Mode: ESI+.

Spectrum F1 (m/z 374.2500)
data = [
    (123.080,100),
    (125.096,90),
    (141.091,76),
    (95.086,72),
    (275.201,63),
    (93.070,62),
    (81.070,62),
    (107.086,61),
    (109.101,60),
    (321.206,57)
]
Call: Tentative composition C23H36NOS+. A better scan would help confirm this. RT = 185 s

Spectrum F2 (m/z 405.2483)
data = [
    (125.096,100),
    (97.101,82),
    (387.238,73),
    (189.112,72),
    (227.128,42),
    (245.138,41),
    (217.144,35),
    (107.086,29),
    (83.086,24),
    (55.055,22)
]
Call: Tentative composition C20H37O8+. RT = 179 s

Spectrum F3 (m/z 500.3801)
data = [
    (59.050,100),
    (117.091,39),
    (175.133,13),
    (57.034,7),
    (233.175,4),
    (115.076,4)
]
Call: [M+NH4]+ of C24H50O9, probably PPG (8), CC(O)COC(C)COC(C)COC(C)COC(C)COC(C)COC(C)COC(C)CO. Class: Organooxygen compounds. RT = 186 s.
Structure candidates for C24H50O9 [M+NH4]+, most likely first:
PPG (8), CC(O)COC(C)COC(C)COC(C)COC(C)COC(C)COC(C)COC(C)CO, p=0.72
CC(O)COC(C)COC(C)COC(C)COCC(C)OCC(C)OCC(C)OCC(C)O, p=0.06
other, p=0.22

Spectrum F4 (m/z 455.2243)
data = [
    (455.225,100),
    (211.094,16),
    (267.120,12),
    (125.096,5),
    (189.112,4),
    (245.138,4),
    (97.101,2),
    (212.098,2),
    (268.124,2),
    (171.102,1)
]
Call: Tentative composition C21H36NaO9+. RT = 184 s

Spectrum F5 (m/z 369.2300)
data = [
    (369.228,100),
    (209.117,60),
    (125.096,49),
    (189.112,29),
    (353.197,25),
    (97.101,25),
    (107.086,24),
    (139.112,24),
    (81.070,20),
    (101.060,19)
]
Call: Small ions: 107.086 C8H11+, 97.101 C7H13+, 81.070 C6H9+. RT = 180 s

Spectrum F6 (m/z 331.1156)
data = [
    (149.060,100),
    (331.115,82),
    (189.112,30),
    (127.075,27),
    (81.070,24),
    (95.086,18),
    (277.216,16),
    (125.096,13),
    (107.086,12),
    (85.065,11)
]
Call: Ranked ion formulas (unconfirmed): C11H24O9P+, score 0.23; C18H19O6+, score 0.09. Small ions: 107.086 C8H11+, 95.086 C7H11+, 81.070 C6H9+. RT = 187 s

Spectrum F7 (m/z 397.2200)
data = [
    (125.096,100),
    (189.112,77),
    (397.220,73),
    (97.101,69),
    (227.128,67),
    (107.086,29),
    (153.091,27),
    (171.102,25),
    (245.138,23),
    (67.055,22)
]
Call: Tentative composition C19H34NaO7+. This spectrum alone may not be enough to confirm it. RT = 186 s

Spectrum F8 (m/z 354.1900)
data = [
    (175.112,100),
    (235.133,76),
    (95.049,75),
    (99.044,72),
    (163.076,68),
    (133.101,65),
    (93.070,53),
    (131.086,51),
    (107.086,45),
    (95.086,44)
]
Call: Tentative composition C18H28NO6+. A better scan would help confirm this. RT = 187 s

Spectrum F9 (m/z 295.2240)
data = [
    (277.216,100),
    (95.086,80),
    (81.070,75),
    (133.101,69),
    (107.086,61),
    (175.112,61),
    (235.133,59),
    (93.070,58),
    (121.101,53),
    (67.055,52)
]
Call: Small ions: 95.086 C7H11+, 93.070 C7H9+, 81.070 C6H9+, 67.055 C5H7+. RT = 186 s

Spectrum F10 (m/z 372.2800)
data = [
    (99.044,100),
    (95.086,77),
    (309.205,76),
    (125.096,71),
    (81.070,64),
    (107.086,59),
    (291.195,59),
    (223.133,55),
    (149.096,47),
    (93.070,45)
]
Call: Small ions: 107.086 C8H11+, 95.086 C7H11+, 93.070 C7H9+, 81.070 C6H9+. RT = 176 s

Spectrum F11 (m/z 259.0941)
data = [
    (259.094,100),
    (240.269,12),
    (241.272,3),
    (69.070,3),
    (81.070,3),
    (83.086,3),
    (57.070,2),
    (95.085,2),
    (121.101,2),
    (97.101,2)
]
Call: Likely formula C13H16O4 ([M+Na]+, ion C13H16NaO4+). RT = 189 s

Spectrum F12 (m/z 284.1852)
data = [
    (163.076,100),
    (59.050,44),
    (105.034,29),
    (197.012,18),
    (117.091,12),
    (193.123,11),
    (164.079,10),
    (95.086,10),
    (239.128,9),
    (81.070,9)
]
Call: Likely formula C15H22O4 ([M+NH4]+, ion C15H26NO4+). Some main peaks are unassigned, so the spectrum may be mixed. RT = 180 s

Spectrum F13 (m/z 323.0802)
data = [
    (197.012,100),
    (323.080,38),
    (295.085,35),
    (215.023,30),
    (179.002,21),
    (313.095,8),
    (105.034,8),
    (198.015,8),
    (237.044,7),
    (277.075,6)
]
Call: Likely metal adduct ion. A better scan would help confirm this. RT = 181 s

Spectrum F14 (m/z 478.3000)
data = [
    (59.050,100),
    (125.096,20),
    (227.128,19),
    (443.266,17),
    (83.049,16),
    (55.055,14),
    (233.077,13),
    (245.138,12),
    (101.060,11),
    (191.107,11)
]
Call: Likely formula C23H40O9 ([M+NH4]+, ion C23H44NO9+). RT = 182 s

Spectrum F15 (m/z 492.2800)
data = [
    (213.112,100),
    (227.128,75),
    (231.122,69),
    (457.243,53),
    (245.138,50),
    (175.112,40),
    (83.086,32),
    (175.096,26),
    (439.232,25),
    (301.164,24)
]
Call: Tentative composition C23H42NO10+. RT = 178 s

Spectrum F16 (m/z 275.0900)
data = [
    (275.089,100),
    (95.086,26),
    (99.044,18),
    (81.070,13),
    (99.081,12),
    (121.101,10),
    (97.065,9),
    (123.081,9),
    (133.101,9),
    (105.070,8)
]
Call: Likely formula C13H16O5 ([M+Na]+, ion C13H16NaO5+). RT = 187 s

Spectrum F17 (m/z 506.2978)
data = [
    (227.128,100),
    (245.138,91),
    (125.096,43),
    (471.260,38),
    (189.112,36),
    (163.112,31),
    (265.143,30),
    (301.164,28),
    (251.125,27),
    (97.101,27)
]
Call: Fragment formulas: 471.260 C24H39O9+, 245.138 C12H21O5+, 227.128 C12H19O4+, 189.112 C9H17O4+, 163.112 C11H15O+, 125.096 C8H13O+. Tentative composition C24H44NO10+. RT = 182 s

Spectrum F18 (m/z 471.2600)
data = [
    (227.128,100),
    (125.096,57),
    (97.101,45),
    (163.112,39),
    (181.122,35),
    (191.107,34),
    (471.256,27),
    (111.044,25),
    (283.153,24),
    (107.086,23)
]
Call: Tentative composition C24H39O9+. RT = 188 s

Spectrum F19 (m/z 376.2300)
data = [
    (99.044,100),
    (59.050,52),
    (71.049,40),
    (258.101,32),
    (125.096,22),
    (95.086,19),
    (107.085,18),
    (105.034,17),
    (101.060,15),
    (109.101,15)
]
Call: Small ions: 109.101 C8H13+, 107.085 C8H11+, 95.086 C7H11+, 71.049 C4H7O+, 59.050 C3H7O+. RT = 177 s

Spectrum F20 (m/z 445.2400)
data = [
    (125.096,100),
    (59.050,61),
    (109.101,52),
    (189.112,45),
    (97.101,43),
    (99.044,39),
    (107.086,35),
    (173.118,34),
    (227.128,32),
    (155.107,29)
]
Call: Tentative composition C22H37O9+. A better scan would help confirm this. RT = 177 s

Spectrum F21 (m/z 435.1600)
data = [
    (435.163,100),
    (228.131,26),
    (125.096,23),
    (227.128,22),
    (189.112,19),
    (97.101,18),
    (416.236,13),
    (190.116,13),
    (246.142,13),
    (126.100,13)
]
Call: Small ions: 97.101 C7H13+. RT = 184 s

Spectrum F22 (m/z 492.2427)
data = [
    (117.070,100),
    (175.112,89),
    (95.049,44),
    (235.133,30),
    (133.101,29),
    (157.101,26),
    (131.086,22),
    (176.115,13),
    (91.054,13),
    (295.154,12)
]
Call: Assigned ions: 235.133 C14H19O3+, 175.112 C12H15O+, 117.070 C9H9+, 95.049 C6H7O+. Likely formula C22H34O11 ([M+NH4]+, ion C22H38NO11+). RT = 184 s

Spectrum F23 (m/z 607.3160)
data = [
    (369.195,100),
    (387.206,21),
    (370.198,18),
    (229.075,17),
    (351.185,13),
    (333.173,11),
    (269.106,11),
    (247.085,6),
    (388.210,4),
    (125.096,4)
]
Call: Ranked ion formulas (unconfirmed): C29H53O9P2+, score 0.19. RT = 180 s

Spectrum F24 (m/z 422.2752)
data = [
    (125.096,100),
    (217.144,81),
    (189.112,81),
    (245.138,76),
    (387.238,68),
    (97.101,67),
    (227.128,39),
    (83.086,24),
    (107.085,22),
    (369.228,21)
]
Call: Tentative composition C20H40NO8+. RT = 177 s

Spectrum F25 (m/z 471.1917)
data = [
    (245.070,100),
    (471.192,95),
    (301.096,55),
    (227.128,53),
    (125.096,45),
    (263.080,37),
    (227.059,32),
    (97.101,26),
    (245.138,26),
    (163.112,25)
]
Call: Small ions: 97.101 C7H13+. RT = 185 s

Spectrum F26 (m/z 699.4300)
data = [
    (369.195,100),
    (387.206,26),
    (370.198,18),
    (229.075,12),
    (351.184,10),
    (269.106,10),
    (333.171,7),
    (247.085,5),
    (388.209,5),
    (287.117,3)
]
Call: Tentative composition C37H63O12+. A better scan would help confirm this. Some main peaks are unassigned, so the spectrum may be mixed. RT = 179 s

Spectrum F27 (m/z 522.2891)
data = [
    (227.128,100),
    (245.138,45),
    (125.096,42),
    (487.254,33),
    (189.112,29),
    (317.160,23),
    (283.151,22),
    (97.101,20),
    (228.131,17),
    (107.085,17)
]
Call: Assigned ions: 487.254 C24H39O10+, 317.160 C15H25O7+, 245.138 C12H21O5+, 227.128 C12H19O4+, 189.112 C9H17O4+, 125.096 C8H13O+. Tentative composition C24H44NO11+. RT = 178 s

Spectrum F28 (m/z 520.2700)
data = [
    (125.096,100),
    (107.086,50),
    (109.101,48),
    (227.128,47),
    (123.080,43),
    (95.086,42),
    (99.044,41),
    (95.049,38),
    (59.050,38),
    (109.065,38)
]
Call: Ranked ion formulas (unconfirmed): C31H38NO6+, score 0.28. Small ions: 109.101 C8H13+, 107.086 C8H11+, 95.086 C7H11+, 59.050 C3H7O+. RT = 185 s

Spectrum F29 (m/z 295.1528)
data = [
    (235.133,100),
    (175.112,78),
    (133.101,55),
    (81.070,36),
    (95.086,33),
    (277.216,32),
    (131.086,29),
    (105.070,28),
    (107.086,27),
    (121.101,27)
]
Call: Tentative composition C14H24NaO5+. This ion alone may not settle the call. RT = 185 s

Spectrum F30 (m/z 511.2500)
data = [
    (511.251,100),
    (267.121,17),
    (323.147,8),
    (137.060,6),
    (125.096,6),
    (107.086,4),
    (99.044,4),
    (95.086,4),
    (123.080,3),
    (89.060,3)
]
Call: Main product ions: 323.147 C15H24NaO6+, 267.121 C12H20NaO5+, 137.060 C8H9O2+, 125.096 C8H13O+. Tentative composition C24H40NaO10+. RT = 184 s

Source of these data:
Organism: Homo sapiens
Instrument: Q Exactive
Method: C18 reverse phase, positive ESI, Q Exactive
Extract: ethanol-water (9:1)
Time: day 2
Material: oral cavity swab
Tags: SEED, untargeted metabolomics, fecal
Repository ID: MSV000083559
